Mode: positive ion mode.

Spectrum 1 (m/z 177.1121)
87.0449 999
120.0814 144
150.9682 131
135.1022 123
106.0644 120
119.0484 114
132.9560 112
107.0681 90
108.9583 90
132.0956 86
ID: Precursor loses C2H2O to 135.1022. No formula scored well. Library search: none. Observed at 2.6 min.

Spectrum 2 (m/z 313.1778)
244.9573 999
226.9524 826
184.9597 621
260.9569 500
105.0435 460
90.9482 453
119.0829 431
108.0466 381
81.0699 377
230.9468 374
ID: Ion formula probably C20H25O3+. This spectrum alone may not be enough to confirm it. Some main peaks are unassigned, so the spectrum may be mixed. Observed at 3.1 min.

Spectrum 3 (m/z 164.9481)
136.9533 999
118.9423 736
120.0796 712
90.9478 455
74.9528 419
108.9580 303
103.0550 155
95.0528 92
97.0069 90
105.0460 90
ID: Likely inorganic or metal-containing ion. (p = 0.80). Observed at 0.9 min.

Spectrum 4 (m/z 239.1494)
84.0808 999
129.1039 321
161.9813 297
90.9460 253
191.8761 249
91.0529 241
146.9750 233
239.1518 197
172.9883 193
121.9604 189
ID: No formula scored well. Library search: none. Observed at 2.3 min.

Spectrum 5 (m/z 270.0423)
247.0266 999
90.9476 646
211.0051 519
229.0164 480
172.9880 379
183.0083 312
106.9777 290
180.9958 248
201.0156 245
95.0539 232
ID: No formula scored well. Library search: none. Observed at 2.5 min.

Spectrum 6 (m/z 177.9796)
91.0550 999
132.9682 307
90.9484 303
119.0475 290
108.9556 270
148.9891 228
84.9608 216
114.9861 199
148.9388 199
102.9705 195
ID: No formula scored well. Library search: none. Observed at 1.4 min.

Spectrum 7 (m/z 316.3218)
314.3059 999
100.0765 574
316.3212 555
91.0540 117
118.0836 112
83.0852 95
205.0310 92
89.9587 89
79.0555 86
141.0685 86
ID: Formula candidates: C19H42NO2+ 0.49. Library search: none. Observed at 3.2 min.

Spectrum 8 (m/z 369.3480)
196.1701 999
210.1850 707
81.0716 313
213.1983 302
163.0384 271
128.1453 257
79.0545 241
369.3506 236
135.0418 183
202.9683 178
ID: No formula scored well. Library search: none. Observed at 3.0 min.

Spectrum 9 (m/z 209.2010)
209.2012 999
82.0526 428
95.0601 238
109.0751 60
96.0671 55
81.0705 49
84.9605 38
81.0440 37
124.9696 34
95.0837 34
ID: Formula candidates: C13H25N2+ 0.73. The first would be C13H24N2 as [M+H]+. Assuming C13H25N2+: assigned ions: 109.0751 C6H9N2+, 95.0601 C5H7N2+, 81.0705 C6H9+, 81.0440 C4H5N2+. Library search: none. Observed at 2.9 min.

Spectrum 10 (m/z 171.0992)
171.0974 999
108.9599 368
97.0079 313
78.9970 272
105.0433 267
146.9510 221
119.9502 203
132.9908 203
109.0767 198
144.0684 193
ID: No formula scored well. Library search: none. Observed at 2.4 min.

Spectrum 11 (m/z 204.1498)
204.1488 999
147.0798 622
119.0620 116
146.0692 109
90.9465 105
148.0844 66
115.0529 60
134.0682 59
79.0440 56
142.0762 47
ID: No formula scored well. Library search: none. Observed at 2.5 min.

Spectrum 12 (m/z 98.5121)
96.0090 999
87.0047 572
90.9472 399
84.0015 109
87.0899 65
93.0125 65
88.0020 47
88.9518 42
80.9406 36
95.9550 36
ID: No formula scored well. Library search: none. Observed at 2.8 min.

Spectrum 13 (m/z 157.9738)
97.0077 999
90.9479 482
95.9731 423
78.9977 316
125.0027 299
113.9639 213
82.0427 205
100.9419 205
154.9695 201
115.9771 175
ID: Likely inorganic or metal-containing ion. This scan alone may not settle the call. (p = 0.77). Observed at 1.5 min.

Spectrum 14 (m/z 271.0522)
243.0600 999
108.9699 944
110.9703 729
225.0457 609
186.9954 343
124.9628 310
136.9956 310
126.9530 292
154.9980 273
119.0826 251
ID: Precursor loses CH2O2 to 225.0457. No formula scored well. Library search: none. Observed at 2.7 min.

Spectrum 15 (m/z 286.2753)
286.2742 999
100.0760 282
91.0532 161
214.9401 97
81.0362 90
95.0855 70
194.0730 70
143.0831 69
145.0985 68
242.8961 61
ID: Ion formula probably C17H36NO2+. Observed at 3.1 min.

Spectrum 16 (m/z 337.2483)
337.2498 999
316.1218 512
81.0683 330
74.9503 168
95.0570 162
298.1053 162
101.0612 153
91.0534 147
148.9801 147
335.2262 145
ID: No formula scored well. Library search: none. Observed at 2.8 min.

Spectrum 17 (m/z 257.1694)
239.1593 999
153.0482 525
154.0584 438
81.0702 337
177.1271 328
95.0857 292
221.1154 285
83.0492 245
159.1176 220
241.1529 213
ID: Precursor loses H2O to 239.1593. No formula scored well. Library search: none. Observed at 2.5 min.

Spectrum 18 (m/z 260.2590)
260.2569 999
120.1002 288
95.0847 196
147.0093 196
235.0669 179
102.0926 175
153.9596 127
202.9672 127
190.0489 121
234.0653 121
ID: Ion formula probably C15H34NO2+. Observed at 2.8 min.

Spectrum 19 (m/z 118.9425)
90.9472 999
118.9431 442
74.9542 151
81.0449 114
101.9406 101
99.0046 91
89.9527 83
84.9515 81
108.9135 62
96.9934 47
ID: Likely inorganic or metal-containing ion. This scan alone may not settle the call. (p = 0.78). Observed at 1.0 min.

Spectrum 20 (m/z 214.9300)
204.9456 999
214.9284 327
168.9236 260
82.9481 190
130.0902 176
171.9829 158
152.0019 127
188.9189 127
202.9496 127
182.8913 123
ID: Precursor loses CH2O2 to 168.9236. No formula scored well. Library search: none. Observed at 2.1 min.

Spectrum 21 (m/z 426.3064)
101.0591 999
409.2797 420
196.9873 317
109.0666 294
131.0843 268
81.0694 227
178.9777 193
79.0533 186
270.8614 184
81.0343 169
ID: Precursor loses NH3 to 409.2797. No formula scored well. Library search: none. Observed at 3.0 min.

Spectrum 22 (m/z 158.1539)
158.1544 999
102.0913 447 C5H12NO+ (loss of C4H8)
90.9483 121
116.9752 86
97.0077 63
108.9586 61
121.0337 44
115.9639 42
88.0769 39 C4H10NO+ (loss of C5H10)
118.9682 38
ID: Ion formula probably C9H20NO+. (p = 0.83). Observed at 3.0 min.

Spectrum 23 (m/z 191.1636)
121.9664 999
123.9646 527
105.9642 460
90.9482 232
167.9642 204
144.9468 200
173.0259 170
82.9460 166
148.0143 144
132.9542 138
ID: No formula scored well. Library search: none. Observed at 2.9 min.

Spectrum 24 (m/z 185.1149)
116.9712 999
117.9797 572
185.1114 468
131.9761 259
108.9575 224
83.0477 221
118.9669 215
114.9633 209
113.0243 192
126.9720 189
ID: No formula scored well. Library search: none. Observed at 3.2 min.

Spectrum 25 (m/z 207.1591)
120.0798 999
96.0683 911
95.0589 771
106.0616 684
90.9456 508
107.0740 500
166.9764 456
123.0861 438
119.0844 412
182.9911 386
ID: No formula scored well. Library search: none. Observed at 2.8 min.

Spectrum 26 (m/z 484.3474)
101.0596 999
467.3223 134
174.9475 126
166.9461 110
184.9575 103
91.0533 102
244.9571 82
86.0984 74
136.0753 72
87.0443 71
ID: Precursor loses NH3 to 467.3223. Formula candidates: C23H50NO9+ 0.23; C27H50NO4S+ 0.13. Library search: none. Observed at 3.1 min.

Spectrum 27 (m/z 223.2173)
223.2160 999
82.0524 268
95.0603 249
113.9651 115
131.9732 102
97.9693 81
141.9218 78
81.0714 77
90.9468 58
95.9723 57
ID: Ion formula probably C14H27N2+. Observed at 3.0 min.

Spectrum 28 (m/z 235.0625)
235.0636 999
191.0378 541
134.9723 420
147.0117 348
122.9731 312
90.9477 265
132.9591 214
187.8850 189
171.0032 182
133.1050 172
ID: No formula scored well. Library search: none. Observed at 2.6 min.

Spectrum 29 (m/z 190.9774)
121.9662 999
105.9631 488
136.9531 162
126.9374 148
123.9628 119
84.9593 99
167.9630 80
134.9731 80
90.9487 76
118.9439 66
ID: Likely inorganic or metal-containing ion. (p = 0.80). Observed at 2.2 min.

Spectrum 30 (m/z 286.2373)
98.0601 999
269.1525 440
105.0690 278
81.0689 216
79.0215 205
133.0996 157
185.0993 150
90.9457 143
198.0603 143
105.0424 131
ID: Ion formula probably C16H32NO3+. Some main peaks are unassigned, so the spectrum may be mixed. Observed at 2.8 min.

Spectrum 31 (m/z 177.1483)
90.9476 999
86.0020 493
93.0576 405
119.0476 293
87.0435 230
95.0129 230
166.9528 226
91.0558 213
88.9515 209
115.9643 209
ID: No formula scored well. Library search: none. Observed at 2.7 min.

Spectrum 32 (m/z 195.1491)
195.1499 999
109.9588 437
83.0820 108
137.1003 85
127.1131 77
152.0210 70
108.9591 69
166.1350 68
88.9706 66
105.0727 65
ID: Ion formula probably C11H19N2O+. Another ion of the same compound would help confirm this. Observed at 2.5 min.

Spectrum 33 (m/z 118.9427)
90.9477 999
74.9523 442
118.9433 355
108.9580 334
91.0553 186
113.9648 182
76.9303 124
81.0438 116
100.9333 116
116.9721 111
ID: Likely iron adduct ion: FeCH3O3+. (p = 0.95). Observed at 1.6 min.

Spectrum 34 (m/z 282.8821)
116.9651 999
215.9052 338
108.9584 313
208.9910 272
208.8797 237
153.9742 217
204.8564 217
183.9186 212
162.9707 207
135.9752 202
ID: Precursor loses C2H2O3 to 208.8797. No formula scored well. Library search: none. Observed at 2.0 min.

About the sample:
Acquired on: maXis
Preparation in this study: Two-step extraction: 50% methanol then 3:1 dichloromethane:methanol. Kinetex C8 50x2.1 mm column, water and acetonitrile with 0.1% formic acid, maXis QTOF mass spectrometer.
Run details: run type: pooled QC
Study: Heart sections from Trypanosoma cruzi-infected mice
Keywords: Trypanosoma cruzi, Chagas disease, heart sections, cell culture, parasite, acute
